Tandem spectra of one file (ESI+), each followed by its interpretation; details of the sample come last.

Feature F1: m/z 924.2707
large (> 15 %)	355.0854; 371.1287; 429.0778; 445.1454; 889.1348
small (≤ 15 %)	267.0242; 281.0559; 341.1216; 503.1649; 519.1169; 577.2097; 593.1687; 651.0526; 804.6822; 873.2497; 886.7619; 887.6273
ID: Likely siloxane background ion. A better scan would help confirm this. RT 17.6 min.

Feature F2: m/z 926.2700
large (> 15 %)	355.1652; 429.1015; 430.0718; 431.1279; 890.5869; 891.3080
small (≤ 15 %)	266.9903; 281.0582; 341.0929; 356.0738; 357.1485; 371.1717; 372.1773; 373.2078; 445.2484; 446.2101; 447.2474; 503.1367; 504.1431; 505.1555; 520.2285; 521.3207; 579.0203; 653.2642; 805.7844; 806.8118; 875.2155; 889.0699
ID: Likely siloxane background ion. A better scan would help confirm this. RT 17.6 min.

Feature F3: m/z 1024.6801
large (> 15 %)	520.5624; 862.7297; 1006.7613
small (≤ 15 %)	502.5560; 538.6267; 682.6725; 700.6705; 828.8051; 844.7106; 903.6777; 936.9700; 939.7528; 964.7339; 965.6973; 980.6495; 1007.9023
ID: Tentative composition C52H98NO18+. A better scan would help confirm this. Much of the strong signal is not assigned to this ion. RT 17.7 min.

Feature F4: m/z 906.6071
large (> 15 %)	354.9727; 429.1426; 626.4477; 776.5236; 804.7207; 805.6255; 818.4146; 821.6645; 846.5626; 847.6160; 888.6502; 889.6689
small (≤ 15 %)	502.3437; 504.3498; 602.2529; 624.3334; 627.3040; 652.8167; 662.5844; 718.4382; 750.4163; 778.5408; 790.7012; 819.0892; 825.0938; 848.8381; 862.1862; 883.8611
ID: Tentative composition C47H89NO13P+. Another ion of the same compound would help confirm this. RT 17.8 min.

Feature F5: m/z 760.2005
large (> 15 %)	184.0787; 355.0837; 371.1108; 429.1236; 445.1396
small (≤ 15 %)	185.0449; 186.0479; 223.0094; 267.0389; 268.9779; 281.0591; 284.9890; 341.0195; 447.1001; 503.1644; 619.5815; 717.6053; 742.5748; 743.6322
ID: Likely siloxane background ion. A better scan would help confirm this. RT 17.8 min.

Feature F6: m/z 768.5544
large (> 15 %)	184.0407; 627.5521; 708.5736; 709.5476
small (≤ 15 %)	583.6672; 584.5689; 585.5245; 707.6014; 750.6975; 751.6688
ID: Tentative composition C43H79NO8P+. A better scan would help confirm this. RT 17.8 min.

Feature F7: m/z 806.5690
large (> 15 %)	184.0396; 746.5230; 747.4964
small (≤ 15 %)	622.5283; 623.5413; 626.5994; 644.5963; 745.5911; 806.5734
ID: Likely the lipid PC 38:6 (C46H80NO8P, [M+H]+). RT 18.0 min.
Peaks: 184.0396: C11H6NO2+; 746.5230: C44H75O7P+•; 747.4964: C43H72O8P+ (loss of C3H9N); 806.5734: precursor

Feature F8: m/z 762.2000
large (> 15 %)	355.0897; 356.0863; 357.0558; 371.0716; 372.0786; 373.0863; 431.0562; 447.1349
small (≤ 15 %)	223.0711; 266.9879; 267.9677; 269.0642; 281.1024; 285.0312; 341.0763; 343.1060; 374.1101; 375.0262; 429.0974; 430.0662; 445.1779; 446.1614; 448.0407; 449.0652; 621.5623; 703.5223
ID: Likely siloxane background ion. A better scan would help confirm this. RT 18.0 min.

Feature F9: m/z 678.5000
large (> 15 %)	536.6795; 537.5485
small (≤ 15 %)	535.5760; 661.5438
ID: Likely inorganic or metal-containing ion. A better scan would help confirm this. RT 18.1 min.

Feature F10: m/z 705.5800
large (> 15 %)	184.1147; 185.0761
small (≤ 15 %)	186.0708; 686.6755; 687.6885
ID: Tentative composition C40H82O7P+. A better scan would help confirm this. Much of the strong signal is not assigned to this ion. RT 18.2 min.

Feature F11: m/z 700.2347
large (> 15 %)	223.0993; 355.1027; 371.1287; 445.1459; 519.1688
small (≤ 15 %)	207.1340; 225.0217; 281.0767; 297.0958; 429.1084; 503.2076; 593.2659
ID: Likely siloxane background ion. A better scan would help confirm this. RT 18.2 min.

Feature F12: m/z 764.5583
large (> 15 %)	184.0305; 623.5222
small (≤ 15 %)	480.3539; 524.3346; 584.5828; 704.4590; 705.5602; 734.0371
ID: Tentative composition C44H79NO7P+. A better scan would help confirm this. RT 18.4 min.
Peaks: 705.5602: C43H78O5P+ (loss of CHNO2)

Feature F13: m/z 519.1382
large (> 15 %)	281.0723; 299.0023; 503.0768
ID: Likely siloxane background ion. A better scan would help confirm this. RT 18.7 min.

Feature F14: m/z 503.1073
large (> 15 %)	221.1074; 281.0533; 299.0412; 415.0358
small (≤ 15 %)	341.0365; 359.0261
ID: Likely siloxane background ion. A better scan would help confirm this. RT 18.7 min.

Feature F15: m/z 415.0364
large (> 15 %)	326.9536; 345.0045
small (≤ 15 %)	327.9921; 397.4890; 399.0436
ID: Likely inorganic or metal-containing ion. A better scan would help confirm this. RT 18.7 min.

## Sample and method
Mass spectrometer: LTQ Velos ETD
Run type: pooled QC
Method: LC-MS/MS lipidomics, positive mode
Title: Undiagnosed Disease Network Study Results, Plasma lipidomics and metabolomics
